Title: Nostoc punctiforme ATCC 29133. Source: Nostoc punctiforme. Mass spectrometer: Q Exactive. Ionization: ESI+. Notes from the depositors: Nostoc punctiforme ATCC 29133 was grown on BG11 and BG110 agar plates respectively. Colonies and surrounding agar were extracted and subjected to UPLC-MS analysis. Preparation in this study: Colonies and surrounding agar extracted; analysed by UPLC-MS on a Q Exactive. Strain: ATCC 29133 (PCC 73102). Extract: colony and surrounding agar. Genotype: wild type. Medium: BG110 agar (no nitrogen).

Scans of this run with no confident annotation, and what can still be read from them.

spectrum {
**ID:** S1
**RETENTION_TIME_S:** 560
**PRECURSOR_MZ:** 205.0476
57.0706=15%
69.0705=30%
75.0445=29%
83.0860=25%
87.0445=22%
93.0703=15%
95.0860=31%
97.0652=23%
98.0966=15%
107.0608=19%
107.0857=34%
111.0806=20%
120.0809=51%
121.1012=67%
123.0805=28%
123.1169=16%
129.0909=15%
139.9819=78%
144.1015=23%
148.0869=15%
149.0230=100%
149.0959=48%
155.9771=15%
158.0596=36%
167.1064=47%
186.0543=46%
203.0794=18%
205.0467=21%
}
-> By mass alone: 97.0652 C6H9O+, 93.0703 C7H9+, 87.0445 C4H7O2+, 75.0445 C3H7O2+, 69.0705 C5H9+. No confident formula. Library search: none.

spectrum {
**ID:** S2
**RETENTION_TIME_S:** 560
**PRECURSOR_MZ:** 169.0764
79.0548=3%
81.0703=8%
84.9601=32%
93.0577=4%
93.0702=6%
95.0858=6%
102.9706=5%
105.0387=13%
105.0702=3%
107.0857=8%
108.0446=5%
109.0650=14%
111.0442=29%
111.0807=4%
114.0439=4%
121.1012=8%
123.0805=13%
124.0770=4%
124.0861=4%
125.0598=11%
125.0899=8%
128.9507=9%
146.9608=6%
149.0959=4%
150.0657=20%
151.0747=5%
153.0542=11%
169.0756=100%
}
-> By mass alone: 121.1012 C9H13+, 107.0857 C8H11+, 105.0702 C8H9+, 95.0858 C7H11+, 93.0702 C7H9+, 81.0703 C6H9+. No confident formula. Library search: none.

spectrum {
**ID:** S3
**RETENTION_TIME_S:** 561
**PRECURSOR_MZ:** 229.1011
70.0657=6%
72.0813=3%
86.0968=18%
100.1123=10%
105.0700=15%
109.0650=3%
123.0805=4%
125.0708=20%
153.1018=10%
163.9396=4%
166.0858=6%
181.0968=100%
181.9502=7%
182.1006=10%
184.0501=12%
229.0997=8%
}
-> By mass alone: 105.0700 C8H9+, 100.1123 C6H14N+, 86.0968 C5H12N+, 70.0657 C4H8N+. No confident formula. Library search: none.

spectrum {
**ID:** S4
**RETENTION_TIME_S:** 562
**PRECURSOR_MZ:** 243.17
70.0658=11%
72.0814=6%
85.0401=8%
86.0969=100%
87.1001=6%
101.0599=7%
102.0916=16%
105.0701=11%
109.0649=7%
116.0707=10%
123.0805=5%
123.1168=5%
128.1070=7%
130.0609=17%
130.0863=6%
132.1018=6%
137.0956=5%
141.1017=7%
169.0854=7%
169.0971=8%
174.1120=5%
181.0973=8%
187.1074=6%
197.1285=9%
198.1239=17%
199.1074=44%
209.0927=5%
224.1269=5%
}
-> By mass alone: 123.1168 C9H15+, 116.0707 C5H10NO2+, 109.0649 C7H9O+, 102.0916 C5H12NO+, 101.0599 C5H9O2+, 86.0969 C5H12N+, 85.0401 C3H5N2O+, 72.0814 C4H10N+, 70.0658 C4H8N+. No confident formula. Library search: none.

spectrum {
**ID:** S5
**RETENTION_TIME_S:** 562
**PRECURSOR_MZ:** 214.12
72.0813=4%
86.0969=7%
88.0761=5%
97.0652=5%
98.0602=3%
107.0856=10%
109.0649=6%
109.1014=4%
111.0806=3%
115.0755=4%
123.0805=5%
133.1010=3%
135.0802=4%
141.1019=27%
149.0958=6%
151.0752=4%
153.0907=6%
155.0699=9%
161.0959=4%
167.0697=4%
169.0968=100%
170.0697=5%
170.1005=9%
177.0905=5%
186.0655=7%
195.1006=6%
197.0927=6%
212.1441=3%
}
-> By mass alone: 109.0649 C7H9O+, 107.0856 C8H11+, 97.0652 C6H9O+, 88.0761 C4H10NO+, 86.0969 C5H12N+. No confident formula. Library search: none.

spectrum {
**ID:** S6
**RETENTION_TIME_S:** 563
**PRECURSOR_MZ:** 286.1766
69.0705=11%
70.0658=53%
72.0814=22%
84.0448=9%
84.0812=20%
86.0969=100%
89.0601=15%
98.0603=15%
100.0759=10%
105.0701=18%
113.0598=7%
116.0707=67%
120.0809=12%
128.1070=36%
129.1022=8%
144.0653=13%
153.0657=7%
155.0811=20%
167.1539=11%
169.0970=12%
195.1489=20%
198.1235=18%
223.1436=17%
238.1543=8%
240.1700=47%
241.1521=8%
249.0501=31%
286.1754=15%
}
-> By mass alone: 144.0653 C6H10NO3+, 120.0809 C8H10N+, 116.0707 C5H10NO2+, 113.0598 C6H9O2+, 105.0701 C8H9+, 100.0759 C5H10NO+, 98.0603 C5H8NO+, 89.0601 C4H9O2+, 86.0969 C5H12N+, 84.0812 C5H10N+, 84.0448 C4H6NO+, 72.0814 C4H10N+, 70.0658 C4H8N+, 69.0705 C5H9+. No confident formula. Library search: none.

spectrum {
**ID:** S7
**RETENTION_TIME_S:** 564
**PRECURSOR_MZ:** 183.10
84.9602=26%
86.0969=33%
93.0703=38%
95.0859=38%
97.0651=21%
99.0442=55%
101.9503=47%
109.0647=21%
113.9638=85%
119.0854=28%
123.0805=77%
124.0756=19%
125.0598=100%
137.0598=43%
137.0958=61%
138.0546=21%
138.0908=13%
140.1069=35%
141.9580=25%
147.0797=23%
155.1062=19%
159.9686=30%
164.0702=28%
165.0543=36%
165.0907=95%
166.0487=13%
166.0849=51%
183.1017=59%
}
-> By mass alone: 125.0598 C7H9O2+, 119.0854 C9H11+, 99.0442 C5H7O2+, 97.0651 C6H9O+, 95.0859 C7H11+, 93.0703 C7H9+. No confident formula. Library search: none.

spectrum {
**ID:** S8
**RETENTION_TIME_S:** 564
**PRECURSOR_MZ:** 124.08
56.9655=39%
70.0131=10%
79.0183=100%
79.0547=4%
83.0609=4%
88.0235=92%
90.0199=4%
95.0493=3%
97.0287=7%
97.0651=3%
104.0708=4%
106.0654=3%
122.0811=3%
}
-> No confident formula. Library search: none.

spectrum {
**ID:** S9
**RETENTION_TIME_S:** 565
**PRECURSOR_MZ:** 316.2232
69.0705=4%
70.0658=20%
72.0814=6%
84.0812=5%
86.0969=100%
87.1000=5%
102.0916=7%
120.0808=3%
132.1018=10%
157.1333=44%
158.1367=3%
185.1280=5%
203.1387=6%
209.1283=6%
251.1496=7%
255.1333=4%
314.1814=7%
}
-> By mass alone: 102.0916 C5H12NO+, 86.0969 C5H12N+, 72.0814 C4H10N+, 70.0658 C4H8N+. No confident formula. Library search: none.

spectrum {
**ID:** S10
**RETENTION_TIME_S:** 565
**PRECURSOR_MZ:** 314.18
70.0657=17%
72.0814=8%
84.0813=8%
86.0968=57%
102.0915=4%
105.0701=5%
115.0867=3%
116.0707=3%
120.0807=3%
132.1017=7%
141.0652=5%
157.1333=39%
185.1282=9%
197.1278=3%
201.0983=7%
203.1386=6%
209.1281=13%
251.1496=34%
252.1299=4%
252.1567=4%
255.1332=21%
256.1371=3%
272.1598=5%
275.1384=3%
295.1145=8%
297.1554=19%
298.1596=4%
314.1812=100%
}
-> By mass alone: 120.0807 C8H10N+, 116.0707 C5H10NO2+, 115.0867 C5H11N2O+, 105.0701 C8H9+, 102.0915 C5H12NO+, 86.0968 C5H12N+, 84.0813 C5H10N+, 72.0814 C4H10N+, 70.0657 C4H8N+. No confident formula. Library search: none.

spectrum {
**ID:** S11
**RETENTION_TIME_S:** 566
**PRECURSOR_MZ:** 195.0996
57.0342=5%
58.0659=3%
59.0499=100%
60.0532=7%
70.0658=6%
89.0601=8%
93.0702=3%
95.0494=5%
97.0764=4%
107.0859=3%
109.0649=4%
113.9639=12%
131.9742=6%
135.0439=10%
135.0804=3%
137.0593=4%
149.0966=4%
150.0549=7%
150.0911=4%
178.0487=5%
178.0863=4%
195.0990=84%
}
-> By mass alone: 89.0601 C4H9O2+, 70.0658 C4H8N+, 59.0499 C3H7O+, 57.0342 C3H5O+. No confident formula. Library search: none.

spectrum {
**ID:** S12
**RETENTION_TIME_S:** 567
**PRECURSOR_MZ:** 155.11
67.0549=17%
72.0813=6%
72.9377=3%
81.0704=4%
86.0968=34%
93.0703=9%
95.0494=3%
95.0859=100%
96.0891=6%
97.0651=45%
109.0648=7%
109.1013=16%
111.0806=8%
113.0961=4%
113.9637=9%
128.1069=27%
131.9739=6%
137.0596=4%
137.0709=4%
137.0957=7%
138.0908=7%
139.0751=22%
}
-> No confident formula. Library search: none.

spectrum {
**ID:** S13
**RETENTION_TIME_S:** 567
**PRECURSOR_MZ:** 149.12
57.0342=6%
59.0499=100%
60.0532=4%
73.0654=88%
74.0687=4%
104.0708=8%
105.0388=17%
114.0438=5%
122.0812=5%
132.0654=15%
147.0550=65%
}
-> No confident formula. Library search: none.

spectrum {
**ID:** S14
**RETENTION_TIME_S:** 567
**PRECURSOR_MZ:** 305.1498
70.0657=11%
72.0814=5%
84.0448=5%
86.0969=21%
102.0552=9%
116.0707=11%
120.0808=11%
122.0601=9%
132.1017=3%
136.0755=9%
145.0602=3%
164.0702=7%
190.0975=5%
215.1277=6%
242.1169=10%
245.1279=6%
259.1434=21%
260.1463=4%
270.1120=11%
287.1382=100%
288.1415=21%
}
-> By mass alone: 122.0601 C7H8NO+, 120.0808 C8H10N+, 116.0707 C5H10NO2+, 102.0552 C4H8NO2+, 86.0969 C5H12N+, 84.0448 C4H6NO+, 72.0814 C4H10N+, 70.0657 C4H8N+. No confident formula. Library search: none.

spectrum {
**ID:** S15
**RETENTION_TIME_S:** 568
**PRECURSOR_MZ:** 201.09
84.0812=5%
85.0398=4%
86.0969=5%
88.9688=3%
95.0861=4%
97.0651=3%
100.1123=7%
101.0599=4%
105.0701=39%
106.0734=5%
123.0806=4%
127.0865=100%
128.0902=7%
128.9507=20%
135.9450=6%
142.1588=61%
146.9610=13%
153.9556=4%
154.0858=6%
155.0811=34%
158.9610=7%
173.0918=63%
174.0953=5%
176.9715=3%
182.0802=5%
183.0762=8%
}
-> By mass alone: 105.0701 C8H9+. No confident formula. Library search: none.

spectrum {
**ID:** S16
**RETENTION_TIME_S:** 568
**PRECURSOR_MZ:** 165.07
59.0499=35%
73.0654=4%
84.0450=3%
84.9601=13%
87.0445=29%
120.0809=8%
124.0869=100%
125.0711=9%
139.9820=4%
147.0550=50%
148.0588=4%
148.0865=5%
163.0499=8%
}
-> By mass alone: 87.0445 C4H7O2+, 59.0499 C3H7O+. No confident formula. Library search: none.

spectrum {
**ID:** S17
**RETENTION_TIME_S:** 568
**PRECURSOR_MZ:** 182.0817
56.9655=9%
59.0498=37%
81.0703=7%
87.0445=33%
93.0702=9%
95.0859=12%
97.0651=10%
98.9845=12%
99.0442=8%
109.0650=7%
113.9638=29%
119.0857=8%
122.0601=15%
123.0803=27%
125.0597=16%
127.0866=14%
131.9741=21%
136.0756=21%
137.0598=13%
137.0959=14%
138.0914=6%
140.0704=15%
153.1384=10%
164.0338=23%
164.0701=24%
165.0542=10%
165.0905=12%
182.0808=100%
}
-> By mass alone: 138.0914 C8H12NO+, 122.0601 C7H8NO+, 119.0857 C9H11+, 109.0650 C7H9O+, 99.0442 C5H7O2+, 97.0651 C6H9O+, 95.0859 C7H11+, 93.0702 C7H9+, 87.0445 C4H7O2+, 81.0703 C6H9+, 59.0498 C3H7O+. No confident formula. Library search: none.

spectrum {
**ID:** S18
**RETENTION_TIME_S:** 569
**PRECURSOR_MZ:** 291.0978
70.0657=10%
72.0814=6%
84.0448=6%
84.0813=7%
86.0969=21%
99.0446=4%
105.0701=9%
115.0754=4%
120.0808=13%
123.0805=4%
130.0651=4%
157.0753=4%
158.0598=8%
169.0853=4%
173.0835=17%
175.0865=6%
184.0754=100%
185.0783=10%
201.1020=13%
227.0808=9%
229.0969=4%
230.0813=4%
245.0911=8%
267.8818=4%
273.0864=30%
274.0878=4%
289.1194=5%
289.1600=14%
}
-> By mass alone: 120.0808 C8H10N+, 105.0701 C8H9+, 86.0969 C5H12N+, 84.0813 C5H10N+, 84.0448 C4H6NO+, 72.0814 C4H10N+, 70.0657 C4H8N+. No confident formula. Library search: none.

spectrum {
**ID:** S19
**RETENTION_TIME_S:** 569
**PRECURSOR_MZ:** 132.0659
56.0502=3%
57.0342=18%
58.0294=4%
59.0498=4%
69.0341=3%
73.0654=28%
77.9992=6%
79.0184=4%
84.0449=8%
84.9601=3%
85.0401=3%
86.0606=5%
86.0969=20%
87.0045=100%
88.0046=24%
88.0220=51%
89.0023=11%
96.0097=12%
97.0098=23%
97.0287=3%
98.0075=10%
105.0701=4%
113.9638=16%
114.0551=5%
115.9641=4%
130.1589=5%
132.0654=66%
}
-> By mass alone: 114.0551 C5H8NO2+, 84.0449 C4H6NO+, 73.0654 C4H9O+, 57.0342 C3H5O+. No confident formula. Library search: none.
